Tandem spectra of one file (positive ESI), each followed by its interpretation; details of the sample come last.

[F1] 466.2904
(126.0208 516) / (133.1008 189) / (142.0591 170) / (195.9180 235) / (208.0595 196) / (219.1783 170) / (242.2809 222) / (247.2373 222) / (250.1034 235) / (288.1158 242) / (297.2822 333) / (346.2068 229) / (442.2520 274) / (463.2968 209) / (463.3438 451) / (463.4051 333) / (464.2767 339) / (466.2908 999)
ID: Fragments with one fitting formula: 133.1008 C10H13+. No confident formula. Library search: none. Eluted at 477 s.

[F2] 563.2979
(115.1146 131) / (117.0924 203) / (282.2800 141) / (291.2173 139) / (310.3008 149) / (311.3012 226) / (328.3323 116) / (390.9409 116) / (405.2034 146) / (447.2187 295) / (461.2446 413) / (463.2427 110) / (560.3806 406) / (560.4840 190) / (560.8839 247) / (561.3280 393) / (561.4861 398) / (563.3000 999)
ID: No confident formula. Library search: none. Eluted at 514 s.

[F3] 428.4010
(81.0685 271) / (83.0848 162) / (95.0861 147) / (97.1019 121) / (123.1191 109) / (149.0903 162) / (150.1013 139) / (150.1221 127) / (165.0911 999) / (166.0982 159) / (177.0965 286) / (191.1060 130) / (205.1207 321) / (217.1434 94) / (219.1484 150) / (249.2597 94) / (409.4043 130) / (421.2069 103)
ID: Fragments with one fitting formula: 97.1019 C7H13+, 95.0861 C7H11+, 83.0848 C6H11+. No confident formula. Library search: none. Eluted at 584 s.

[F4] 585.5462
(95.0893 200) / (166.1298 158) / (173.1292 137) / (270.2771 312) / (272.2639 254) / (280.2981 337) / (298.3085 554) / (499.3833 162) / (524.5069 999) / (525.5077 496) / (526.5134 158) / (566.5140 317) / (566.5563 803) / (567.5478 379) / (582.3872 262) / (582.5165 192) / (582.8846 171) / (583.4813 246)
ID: No confident formula. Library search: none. Eluted at 595 s.

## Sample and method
Source: Homo sapiens
Instrument: maXis impact HD
Extract: 90% ethanol-water
Method: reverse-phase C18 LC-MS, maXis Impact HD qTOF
Material: stool (fecal swab)
Title: American Gut Phase 1 - Metabolomics
